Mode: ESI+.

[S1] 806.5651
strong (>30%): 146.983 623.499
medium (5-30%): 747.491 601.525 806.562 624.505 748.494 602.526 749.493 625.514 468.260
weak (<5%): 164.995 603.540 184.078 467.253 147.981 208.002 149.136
Tentative composition C44H82NNaO8P+. Likely class: Glycerophospholipids. tR 687 s.
Fragment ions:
- 806.562 = precursor
- 747.491 = C41H73NaO8P+ loss of C3H9N
- 601.525 = C42H67NO+•
- 146.983 = C2H5NaO4P+

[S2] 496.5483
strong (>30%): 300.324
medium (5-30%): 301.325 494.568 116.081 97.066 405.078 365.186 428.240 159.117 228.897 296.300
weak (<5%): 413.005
Fragments with one fitting formula: 159.117 C12H15+, 116.081 C4H10N3O+. tR 710 s.

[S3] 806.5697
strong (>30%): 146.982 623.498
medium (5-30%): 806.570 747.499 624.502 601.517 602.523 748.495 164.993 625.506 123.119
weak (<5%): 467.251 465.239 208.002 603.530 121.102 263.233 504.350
Tentative composition C44H82NNaO8P+. Likely class: Glycerophospholipids. tR 720 s.
Fragment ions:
- 806.570 = precursor
- 465.239 = C23H39NaO6P+
- 164.993 = C2H7NaO5P+
- 146.982 = C2H5NaO4P+

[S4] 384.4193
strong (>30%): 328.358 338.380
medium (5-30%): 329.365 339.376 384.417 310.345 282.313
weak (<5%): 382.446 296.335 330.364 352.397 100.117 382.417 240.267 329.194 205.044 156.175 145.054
The ion is C25H54NO+. This scan alone may not settle the call. tR 724 s.
Fragment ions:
- 384.417 = precursor
- 338.380 = C23H48N+ loss of C2H6O
- 328.358 = C21H46NO+ loss of C4H8
- 310.345 = C21H44N+ loss of C4H10O

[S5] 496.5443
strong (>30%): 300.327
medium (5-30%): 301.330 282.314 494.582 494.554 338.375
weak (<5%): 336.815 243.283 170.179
Tentative composition C33H70NO+. This scan alone may not settle the call. tR 703 s.
Fragment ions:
- 300.327 = C19H42NO+ loss of C14H28

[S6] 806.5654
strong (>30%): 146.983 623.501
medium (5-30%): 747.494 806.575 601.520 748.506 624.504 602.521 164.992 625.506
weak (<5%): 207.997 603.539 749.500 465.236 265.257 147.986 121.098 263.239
Tentative composition C44H82NNaO8P+. Likely class: Glycerophospholipids. tR 653 s.
Fragment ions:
- 806.575 = precursor
- 748.506 = C41H74NaO8P+•
- 747.494 = C41H73NaO8P+ loss of C3H9N
- 164.992 = C2H7NaO5P+

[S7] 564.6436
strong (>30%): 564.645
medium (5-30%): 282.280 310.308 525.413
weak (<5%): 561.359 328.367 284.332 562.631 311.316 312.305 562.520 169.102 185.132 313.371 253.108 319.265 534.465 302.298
The ion is C39H82N+. This scan alone may not settle the call. tR 648 s.

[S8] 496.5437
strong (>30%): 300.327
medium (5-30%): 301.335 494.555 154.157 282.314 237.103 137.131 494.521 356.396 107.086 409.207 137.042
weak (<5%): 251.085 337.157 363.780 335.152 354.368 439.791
The ion is C33H70NO+. This scan alone may not settle the call. tR 704 s.
Fragment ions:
- 300.327 = C19H42NO+ loss of C14H28

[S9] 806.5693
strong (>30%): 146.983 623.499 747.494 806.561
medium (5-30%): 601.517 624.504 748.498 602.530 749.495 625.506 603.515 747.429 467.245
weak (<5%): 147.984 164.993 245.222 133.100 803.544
Tentative composition C44H82NNaO8P+. Likely class: Glycerophospholipids. tR 685 s.
Fragment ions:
- 806.561 = precursor
- 747.494 = C41H73NaO8P+ loss of C3H9N
- 603.515 = C42H67O2+
- 164.993 = C2H7NaO5P+
- 146.983 = C2H5NaO4P+

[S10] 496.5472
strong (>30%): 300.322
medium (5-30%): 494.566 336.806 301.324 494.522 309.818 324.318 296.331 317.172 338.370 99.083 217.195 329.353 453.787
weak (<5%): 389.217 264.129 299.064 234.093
Tentative composition C33H70NO+. This scan alone may not settle the call. Some main peaks are unassigned, so the spectrum may be mixed. tR 721 s.

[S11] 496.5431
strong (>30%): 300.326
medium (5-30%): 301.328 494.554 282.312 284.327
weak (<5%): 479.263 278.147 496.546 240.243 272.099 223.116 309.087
The ion is C33H70NO+. This scan alone may not settle the call. tR 699 s.
Fragment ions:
- 496.546 = precursor
- 300.326 = C19H42NO+ loss of C14H28

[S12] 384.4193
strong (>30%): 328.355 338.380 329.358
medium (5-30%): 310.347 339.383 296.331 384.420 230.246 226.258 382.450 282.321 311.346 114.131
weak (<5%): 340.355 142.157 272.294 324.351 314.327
The ion is C25H54NO+. This scan alone may not settle the call. tR 726 s.

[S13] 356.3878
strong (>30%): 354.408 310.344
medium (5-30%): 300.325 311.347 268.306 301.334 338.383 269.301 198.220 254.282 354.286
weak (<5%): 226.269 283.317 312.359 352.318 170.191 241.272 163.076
Tentative composition C23H50NO+. Possibly formed in the source. tR 654 s.

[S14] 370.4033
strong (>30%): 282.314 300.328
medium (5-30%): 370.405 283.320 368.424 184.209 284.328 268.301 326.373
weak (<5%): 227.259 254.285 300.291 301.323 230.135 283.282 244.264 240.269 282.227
Tentative composition C24H52NO+. This scan alone may not settle the call. tR 679 s.

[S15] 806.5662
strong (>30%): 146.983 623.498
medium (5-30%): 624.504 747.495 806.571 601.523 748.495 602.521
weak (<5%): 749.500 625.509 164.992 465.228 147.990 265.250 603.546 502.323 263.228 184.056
Tentative composition C44H82NNaO8P+. Likely class: Glycerophospholipids. tR 719 s.
Fragment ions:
- 806.571 = precursor
- 747.495 = C41H73NaO8P+ loss of C3H9N
- 164.992 = C2H7NaO5P+

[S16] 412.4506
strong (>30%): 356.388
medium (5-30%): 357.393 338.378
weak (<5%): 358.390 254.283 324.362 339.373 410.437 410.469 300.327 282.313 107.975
Tentative composition C27H58NO+. tR 648 s.
Fragment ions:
- 356.388 = C23H50NO+ loss of C4H8
- 338.378 = C23H48N+ loss of C4H10O

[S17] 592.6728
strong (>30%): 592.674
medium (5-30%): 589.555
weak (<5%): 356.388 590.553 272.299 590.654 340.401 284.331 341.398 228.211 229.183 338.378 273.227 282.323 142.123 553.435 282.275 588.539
Tentative composition C41H86N+. This scan alone may not settle the call. tR 686 s.

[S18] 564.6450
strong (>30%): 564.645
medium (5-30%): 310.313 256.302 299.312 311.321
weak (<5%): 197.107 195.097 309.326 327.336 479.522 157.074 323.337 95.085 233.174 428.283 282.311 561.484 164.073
Tentative composition C39H82N+. This scan alone may not settle the call. tR 713 s.

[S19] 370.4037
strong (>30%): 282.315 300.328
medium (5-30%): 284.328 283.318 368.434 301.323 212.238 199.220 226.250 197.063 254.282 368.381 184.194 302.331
Tentative composition C24H52NO+. This scan alone may not settle the call. tR 678 s.
Fragment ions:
- 300.328 = C19H42NO+ loss of C5H10
- 282.315 = C19H40N+ loss of C5H12O
- 212.238 = C14H30N+ loss of C10H22O

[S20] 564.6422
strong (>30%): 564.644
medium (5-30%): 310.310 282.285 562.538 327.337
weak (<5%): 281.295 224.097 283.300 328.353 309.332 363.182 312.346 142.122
Tentative composition C39H82N+. This scan alone may not settle the call. tR 681 s.

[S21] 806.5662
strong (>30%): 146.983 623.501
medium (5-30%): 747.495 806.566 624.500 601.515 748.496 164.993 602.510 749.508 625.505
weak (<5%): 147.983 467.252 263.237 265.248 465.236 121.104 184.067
Tentative composition C44H82NNaO8P+. Likely class: Glycerophospholipids. tR 652 s.
Fragment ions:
- 806.566 = precursor
- 749.508 = C41H75NaO8P+ loss of C3H7N
- 747.495 = C41H73NaO8P+ loss of C3H9N
- 602.510 = C36H69NNaO4+
- 164.993 = C2H7NaO5P+
- 146.983 = C2H5NaO4P+

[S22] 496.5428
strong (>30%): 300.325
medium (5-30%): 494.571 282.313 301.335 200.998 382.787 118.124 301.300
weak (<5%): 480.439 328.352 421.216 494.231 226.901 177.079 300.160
The ion is C33H70NO+. This scan alone may not settle the call. tR 708 s.
Fragment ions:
- 300.325 = C19H42NO+ loss of C14H28

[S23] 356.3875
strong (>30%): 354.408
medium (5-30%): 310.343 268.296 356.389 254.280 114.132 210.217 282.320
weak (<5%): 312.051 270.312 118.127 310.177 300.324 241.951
Tentative composition C23H50NO+. Possibly formed in the source. Some main peaks are unassigned, so the spectrum may be mixed. tR 652 s.

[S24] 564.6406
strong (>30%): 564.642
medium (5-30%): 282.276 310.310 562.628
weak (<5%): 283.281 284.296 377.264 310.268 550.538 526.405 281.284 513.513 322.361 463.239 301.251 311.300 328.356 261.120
Tentative composition C39H82N+. This scan alone may not settle the call. tR 679 s.

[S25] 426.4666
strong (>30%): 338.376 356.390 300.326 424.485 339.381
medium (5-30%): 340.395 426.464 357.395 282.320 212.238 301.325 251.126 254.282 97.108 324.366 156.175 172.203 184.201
Tentative composition C28H60NO+. This scan alone may not settle the call. tR 697 s.

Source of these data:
Organism or sample type: Trachymyrmex septentrionalis
Mass spectrometer: maXis
Run details: material: ants; method: C18 reversed phase, ESI positive, maXis Q-TOF; extract: dichloromethane:methanol 2:1
Data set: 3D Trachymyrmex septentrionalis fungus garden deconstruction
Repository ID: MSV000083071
